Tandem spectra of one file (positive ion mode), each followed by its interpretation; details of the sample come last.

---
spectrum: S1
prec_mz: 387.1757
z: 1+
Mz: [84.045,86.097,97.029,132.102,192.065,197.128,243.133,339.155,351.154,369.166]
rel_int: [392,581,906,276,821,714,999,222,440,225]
ion: ["C4H6NO+","C5H12N+","C5H5O2+","C6H14NO2+",null,"C10H17N2O2+",null,"C16H23N2O6+ (loss of CH4O2)",null,"C17H25N2O7+ (loss of H2O)"]
Interpretation: Best ion formula, uncertain: C17H27N2O8+. (p = 0.64). tR 0.8 min.

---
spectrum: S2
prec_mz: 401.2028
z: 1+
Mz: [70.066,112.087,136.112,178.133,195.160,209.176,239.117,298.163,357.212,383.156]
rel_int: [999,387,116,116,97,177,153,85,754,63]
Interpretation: By mass alone: 136.112 C9H14N+, 112.087 C5H10N3+, 70.066 C4H8N+. Possible markers: 70.066 (proline immonium). tR 0.8 min.

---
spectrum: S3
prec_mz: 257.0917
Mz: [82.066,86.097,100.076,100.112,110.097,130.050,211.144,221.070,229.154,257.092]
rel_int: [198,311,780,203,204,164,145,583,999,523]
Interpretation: Neutral losses: 2 H2O to 221.070. By mass alone: 110.097 C7H12N+, 100.112 C6H14N+, 100.076 C5H10NO+, 86.097 C5H12N+, 82.066 C5H8N+. Possible markers: 86.097 (leucine or isoleucine immonium). tR 0.8 min.

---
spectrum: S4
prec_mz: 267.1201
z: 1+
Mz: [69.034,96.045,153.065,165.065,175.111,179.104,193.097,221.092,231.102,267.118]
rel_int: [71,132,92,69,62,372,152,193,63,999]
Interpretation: By mass alone: 96.045 C5H6NO+, 69.034 C4H5O+. tR 0.9 min.

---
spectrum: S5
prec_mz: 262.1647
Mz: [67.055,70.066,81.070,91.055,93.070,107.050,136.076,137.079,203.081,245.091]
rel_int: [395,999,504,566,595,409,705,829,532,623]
ion: ["C5H7+",null,"C6H9+","C7H7+","C7H9+","C7H7O+",null,null,null,null]
Interpretation: Best ion formula, uncertain: C12H24NO5+. (p = 0.68). tR 0.9 min.

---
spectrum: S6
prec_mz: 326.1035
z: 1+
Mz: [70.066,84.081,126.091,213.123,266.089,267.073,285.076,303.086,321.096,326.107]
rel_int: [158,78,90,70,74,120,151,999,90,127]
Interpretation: By mass alone: 126.091 C7H12NO+, 84.081 C5H10N+, 70.066 C4H8N+. Possible markers: 70.066 (proline immonium). tR 0.9 min.

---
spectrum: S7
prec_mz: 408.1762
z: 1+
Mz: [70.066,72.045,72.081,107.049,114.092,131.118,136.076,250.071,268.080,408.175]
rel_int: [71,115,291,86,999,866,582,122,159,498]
ion: ["C4H8N+","C3H6NO+","C4H10N+","C7H7O+","C6H12NO+","C6H15N2O+","C8H10NO+",null,null,"C19H26N3O7+ (precursor)"]
Interpretation: Best ion formula, uncertain: C19H26N3O7+. Likely class: Carboxylic acids and derivatives. (p = 0.82). tR 0.9 min.

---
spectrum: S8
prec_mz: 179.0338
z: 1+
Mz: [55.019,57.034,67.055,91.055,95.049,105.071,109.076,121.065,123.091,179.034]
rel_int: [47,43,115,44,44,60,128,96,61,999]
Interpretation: Composition C9H7O4+; not identified further. tR 0.9 min.

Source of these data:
Source: Solanum tuberosum
Instrument: Orbitrap
Study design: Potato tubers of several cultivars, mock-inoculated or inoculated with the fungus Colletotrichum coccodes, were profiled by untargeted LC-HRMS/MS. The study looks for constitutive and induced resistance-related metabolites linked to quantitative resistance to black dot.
Material: tuber skin (periderm)
Extract: methanol with 1% acetic acid
Accession: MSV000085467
